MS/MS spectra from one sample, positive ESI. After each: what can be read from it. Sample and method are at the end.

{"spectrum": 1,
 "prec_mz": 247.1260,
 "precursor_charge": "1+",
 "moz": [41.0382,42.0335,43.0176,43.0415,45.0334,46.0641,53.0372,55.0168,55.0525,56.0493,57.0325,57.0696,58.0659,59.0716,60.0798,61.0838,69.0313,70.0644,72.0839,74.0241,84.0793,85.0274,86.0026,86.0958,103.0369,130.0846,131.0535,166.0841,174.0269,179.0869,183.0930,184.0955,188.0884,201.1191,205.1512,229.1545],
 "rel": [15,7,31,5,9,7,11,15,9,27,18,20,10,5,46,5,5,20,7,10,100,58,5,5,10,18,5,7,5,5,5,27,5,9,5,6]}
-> Formula candidates: C10H19N2O5+ (score 0.75, explains 97%). The first would be C10H18N2O5 as [M+H]+. Under C10H19N2O5+: fragment formulas: 184.0955 C9H14NO3+, 166.0841 C9H12NO2+, 130.0846 C6H12NO2+, 103.0369 C4H7O3+, 86.0958 C5H12N+, 85.0274 C4H5O2+, 84.0793 C5H10N+, 74.0241 C2H4NO2+, 70.0644 C4H8N+, 69.0313 C4H5O+, 60.0798 C3H10N+, 58.0659 C3H8N+, 57.0696 C4H9+, 57.0325 C3H5O+, 56.0493 C3H6N+, 55.0525 C4H7+, 55.0168 C3H3O+, 53.0372 C4H5+, 46.0641 C2H8N+, 45.0334 C2H5O+, 43.0176 C2H3O+, 42.0335 C2H4N+, 41.0382 C3H5+. RT = 131 s Energy setting: 20.

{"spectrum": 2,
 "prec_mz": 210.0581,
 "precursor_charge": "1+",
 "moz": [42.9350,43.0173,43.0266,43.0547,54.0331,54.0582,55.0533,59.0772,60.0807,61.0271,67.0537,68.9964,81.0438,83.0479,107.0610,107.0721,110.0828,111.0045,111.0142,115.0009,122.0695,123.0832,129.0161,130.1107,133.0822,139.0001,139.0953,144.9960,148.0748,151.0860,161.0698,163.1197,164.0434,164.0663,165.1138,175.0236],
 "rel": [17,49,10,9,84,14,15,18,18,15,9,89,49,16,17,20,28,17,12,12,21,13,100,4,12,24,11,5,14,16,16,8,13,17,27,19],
 "assignment": ["","C2H3O+","","C3H7+","","","C4H7+","","","C2H5O2+","C5H7+","C3HO2+","","","","","","","","C4H3O4+ (loss of C2H9NO3)","","","C5H5O4+ (loss of CH7NO3)","","","","","","","","","","","","","C6H7O6+ (loss of H2O + NH3)"]}
-> Composition C6H12NO7+; not identified further. Likely class: Carboxylic acids and derivatives. This scan alone may not settle the call. (p = 0.97). RT = 131 s Energy setting: 20.

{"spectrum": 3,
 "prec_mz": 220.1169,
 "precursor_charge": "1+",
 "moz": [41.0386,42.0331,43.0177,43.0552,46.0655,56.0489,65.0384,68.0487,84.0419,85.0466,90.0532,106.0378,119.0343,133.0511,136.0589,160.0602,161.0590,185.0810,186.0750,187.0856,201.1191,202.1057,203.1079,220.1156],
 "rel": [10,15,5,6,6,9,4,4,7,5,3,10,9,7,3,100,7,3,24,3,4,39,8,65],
 "assignment": ["C3H5+","C2H4N+","C2H3O+","C3H7+","C2H8N+","C3H6N+","C5H5+","","","","","C5H4N3+","C5H3N4+","C6H5N4+ (loss of C4H9NO)","","C7H6N5+ (loss of C3H8O)","","","C9H8N5+ (loss of CH6O)","","","C10H12N5+ (loss of H2O)","","C10H14N5O+ (precursor)"]}
-> [M+H]+ of C10H13N5O; a weak lead is Zeatin, CC(=CCNc1nc[nH]c2ncnc1-2)CO or something close to it. Likely class: Imidazopyrimidines. (p = 0.51). RT = 132 s Energy setting: 20.
Candidates for C10H13N5O [M+H]+, with the chance of each: Zeatin, CC(=CCNc1nc[nH]c2ncnc1-2)CO (44%); 1-(6-amino-7H-purin-2-yl)-3-methylbut-2-en-1-ol, CC(C)=CC(O)c1nc(N)c2[nH]cnc2n1 (10%); C=C(C)C(O)CNc1ncnc2nc[nH]c12 (in silico) (4%); CC(C)C1Nc2c3ncnc-3ncn2C1O (in silico) (3%); other (39%)

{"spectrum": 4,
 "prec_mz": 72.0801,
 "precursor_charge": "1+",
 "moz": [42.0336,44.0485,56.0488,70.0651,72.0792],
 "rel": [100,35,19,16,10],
 "assignment": ["C2H4N+ (loss of C2H6)","C2H6N+ (loss of C2H4)","C3H6N+ (loss of CH4)","","C4H10N+ (precursor)"]}
-> Likely formula C4H9N ([M+H]+, ion C4H10N+). (p = 0.86). RT = 132 s Energy setting: 20.

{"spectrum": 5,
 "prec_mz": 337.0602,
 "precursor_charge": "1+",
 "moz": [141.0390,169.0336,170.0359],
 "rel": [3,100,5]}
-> [2M+H]+ of C5H4N4O3; best candidate, uncertain: Uric acid, O=c1[nH]c(=O)c2[nH]c(O)nc2[nH]1. Another ion of the same compound would help confirm this. (p = 0.68). RT = 132 s Energy setting: 20.

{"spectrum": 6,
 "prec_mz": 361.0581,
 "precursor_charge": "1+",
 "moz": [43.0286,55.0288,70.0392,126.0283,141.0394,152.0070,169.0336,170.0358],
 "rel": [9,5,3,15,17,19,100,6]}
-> Formula candidates: C15H13N4O5S+ (score 0.35, explains 100%). By mass alone: 55.0288 C2H3N2+. RT = 133 s Energy setting: 20.

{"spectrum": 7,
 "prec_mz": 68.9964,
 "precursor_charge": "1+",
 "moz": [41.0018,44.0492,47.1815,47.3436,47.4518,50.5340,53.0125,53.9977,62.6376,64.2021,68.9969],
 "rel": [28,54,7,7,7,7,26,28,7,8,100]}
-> Ion formula probably C3HO2+. May be an in-source fragment. RT = 133 s Energy setting: 20.

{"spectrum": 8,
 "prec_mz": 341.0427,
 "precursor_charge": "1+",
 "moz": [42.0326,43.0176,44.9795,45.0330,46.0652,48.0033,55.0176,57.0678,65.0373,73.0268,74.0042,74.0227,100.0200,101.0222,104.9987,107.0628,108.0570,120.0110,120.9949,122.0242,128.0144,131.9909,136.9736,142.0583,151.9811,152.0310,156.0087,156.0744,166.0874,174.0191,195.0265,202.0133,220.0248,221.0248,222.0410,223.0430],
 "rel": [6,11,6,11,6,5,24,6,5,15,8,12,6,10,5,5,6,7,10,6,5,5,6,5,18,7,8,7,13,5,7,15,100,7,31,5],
 "assignment": ["C2H4N+","C2H3O+","CHS+","C2H5O+","C2H8N+","","C3H3O+","C4H9+","C5H5+","C3H5O2+","C2H4NS+","C2H4NO2+","C4H6NS+","C4H5O3+","C3H5O2S+","C3H11N2S+","","C3H6NO2S+","C3H5O3S+","C6H4NO2+","C5H6NOS+","","C3H5O2S2+","","","","","","","","","","C7H10NO5S+","","",""]}
-> Ion formula probably C10H17N2O7S2+. This scan alone may not settle the call. (p = 0.78). RT = 133 s Energy setting: 20.
Candidates for C10H16N2O7S2 [M+H]+, with the chance of each: NC(CSSC(C(=O)CCC(=O)O)C(N)C(=O)O)C(=O)O (28%); other (72%)

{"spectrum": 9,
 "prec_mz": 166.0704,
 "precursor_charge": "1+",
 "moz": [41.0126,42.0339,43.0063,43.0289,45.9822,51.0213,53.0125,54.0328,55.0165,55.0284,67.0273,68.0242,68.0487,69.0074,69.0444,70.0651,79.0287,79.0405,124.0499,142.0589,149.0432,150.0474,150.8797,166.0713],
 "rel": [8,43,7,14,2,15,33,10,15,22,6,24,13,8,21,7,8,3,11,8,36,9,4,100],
 "assignment": ["","C2H4N+","","","","","C2HN2+","C3H4N+","C3H3O+","C2H3N2+","C3H3N2+ (loss of C3H5N3O)","","C4H6N+ (loss of C2H2N4O)","C2HN2O+ (loss of C4H7N3)","C3H5N2+ (loss of C3H3N3O)","C4H8N+ (loss of C2N4O)","C4H3N2+ (loss of C2H5N3O)","","C5H6N3O+ (loss of CH2N2)","","C6H5N4O+ (loss of NH3)","","","C6H8N5O+ (precursor)"]}
-> [M+H]+ of C6H7N5O; a weak lead is 7-MeG, Cn1cnc2nc(N)nc(O)c21 or something close to it. Likely class: Imidazopyrimidines. (p = 0.51). RT = 134 s Energy setting: 20.
Candidates for C6H7N5O [M+H]+, with the chance of each: 7-MeG, Cn1cnc2nc(N)nc(O)c21 (49%); 9-Methylguanine, Cn1cnc2c(O)nc(N)nc21 (7%); 5-amino-3-methyl-2,6-dihydropyrazolo[4,3-d]pyrimidin-7-one, Cc1[nH]nc2c(=O)[nH]c(N)nc12 (4%); other (40%)

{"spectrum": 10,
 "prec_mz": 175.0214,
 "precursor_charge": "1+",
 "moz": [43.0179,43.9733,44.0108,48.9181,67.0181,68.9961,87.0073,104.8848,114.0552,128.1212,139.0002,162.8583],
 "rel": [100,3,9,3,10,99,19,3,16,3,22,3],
 "assignment": ["C2H3O+","","","","C4H3O+","C3HO2+","C3H3O3+ (loss of C3H4O3)","","","","",""]}
-> Ion formula probably C6H7O6+. (p = 0.61). RT = 135 s Energy setting: 20.
Candidates for C6H6O6 [M+H]+, with the chance of each: 3,4-dihydroxyhexa-2,4-dienedioic acid, O=C(O)C=C(O)C(O)=CC(=O)O (23%); Aconitic acid, O=C(O)C=C(CC(=O)O)C(=O)O (10%); 2-acetyloxybut-2-enedioic acid, CC(=O)OC(=CC(=O)O)C(=O)O (7%); other (60%)

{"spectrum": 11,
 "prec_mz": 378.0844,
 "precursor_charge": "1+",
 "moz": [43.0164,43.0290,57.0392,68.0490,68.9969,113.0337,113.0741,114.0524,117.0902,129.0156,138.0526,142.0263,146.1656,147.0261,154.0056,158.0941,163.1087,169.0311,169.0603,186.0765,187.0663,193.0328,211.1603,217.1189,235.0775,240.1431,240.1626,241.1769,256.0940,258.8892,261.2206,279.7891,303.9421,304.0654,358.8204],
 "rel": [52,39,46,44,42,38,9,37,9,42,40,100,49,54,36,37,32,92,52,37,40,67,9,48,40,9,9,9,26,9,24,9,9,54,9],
 "assignment": ["","","","C4H6N+","C3HO2+","C4H5N2O2+","","","","","","","","","","","","","C7H9N2O3+","","","","","","","","","","C11H10N7O+","","","","","",""]}
-> Ion formula probably C12H12N9O6+. Another ion of the same compound would help confirm this. (p = 0.87). RT = 136 s Energy setting: 20.

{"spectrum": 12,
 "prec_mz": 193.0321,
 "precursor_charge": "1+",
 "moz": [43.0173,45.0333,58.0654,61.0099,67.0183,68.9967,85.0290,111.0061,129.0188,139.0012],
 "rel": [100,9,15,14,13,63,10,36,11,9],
 "assignment": ["C2H3O+","C2H5O+","","","C4H3O+","C3HO2+","C4H5O2+","C5H3O3+ (loss of CH6O4)","C5H5O4+ (loss of CH2O2 + H2O)",""]}
-> [M+H]+ of C6H8O7; best candidate, uncertain: Citric acid, O=C(O)CC(O)(CC(=O)O)C(=O)O. Likely class: Carboxylic acids and derivatives. (p = 0.67). RT = 137 s Energy setting: 20.
Candidates for C6H8O7 [M+H]+, with the chance of each: Citric acid, O=C(O)CC(O)(CC(=O)O)C(=O)O (67%); 2-(dioxiran-3-ylmethyl)-2-hydroxybutanedioic acid, O=C(O)CC(O)(CC1OO1)C(=O)O (13%); 2-[(3R)-3,5,5-trihydroxy-2-oxooxolan-3-yl]acetic acid, O=C(O)CC1(O)CC(O)(O)OC1=O (4%); other (16%)

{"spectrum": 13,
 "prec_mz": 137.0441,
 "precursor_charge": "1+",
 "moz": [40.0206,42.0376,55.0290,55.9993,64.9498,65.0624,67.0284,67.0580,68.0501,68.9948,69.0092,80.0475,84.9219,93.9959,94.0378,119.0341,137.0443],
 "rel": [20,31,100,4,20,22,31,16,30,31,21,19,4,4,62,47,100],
 "assignment": ["","","C2H3N2+ (loss of C3H2N2O)","","","","C3H3N2+ (loss of C2H2N2O)","","","","C2HN2O+ (loss of C3H4N2)","","","","C4H4N3+ (loss of HNCO)","C5H3N4+ (loss of H2O)","C5H5N4O+ (precursor)"]}
-> Likely formula C5H4N4O ([M+H]+, ion C5H5N4O+). (p = 0.84). RT = 137 s Energy setting: 20.
Candidates for C5H4N4O [M+H]+, with the chance of each: Allopurinol, Oc1ncnc2n[nH]cc12 (34%); 8H-purin-2-ol, Oc1ncc2c(n1)=NCN=2 (10%); Hypoxanthine, Oc1ncnc2nc[nH]c12 (6%); other (50%)

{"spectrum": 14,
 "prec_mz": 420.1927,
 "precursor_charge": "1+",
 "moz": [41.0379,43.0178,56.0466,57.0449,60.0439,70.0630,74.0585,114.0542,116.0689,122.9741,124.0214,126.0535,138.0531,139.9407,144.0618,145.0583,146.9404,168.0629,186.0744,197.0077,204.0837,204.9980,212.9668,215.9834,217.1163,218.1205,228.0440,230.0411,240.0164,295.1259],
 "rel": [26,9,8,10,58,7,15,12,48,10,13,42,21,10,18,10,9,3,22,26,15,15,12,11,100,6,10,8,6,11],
 "assignment": ["C3H5+","C2H3O+","","C2H5N2+","C2H6NO+","C4H8N+","C3H8NO+","C5H8NO2+","C5H10NO2+","","","C6H8NO2+","C7H8NO2+","","","C5H9N2O3+","","","C8H12NO4+","C8H5O6+","C8H14NO5+","C6H5O8+","","","C9H17N2O4+","","","","","C14H19N2O5+"]}
-> Likely formula C17H29N3O9 ([M+H]+, ion C17H30N3O9+). Likely class: Organooxygen compounds. This scan alone may not settle the call. (p = 0.90). RT = 137 s Energy setting: 20.
Candidates for C17H29N3O9 [M+H]+, with the chance of each: CC(=O)NC1C(OC(C)C(N)C(=O)N2CCCC2C(=O)O)OC(CO)C(O)C1O (in silico) (16%); other (84%)

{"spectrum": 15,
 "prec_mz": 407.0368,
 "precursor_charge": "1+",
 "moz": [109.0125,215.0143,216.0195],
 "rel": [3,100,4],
 "assignment": ["","C6H8NaO7+",""]}
-> [2M+Na]+ of C6H8O7; best candidate, uncertain: Citric acid, O=C(O)CC(O)(CC(=O)O)C(=O)O. Another ion of the same compound would help confirm this. (p = 0.60). RT = 138 s Energy setting: 20.

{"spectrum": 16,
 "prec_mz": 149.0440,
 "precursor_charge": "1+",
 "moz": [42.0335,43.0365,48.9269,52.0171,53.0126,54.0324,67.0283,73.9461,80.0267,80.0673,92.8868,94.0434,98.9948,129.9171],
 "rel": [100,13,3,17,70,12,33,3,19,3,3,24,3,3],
 "assignment": ["","","","C3H2N+ (loss of C3H3N3O)","C2HN2+ (loss of C4H4N2O)","C3H4N+ (loss of C3HN3O)","C3H3N2+ (loss of C3H2N2O)","","","","","","",""]}
-> Ion formula probably C6H5N4O+. (p = 0.64). RT = 138 s Energy setting: 20.

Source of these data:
Organism or sample type: Homo sapiens
Mass spectrometer: Bruker TIMS tof MS
Study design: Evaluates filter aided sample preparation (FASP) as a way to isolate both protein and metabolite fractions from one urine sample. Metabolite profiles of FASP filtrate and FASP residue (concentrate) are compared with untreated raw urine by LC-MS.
Sample: material: urine; extract: FASP filtrate; chromatography: Reversed phase; Bruker Intensity Solo 1.8 C18-2 (2.1 × 100 mm 1.8 μm 90 Å); factor: Metabolite peak Area; sample source: Urine
Data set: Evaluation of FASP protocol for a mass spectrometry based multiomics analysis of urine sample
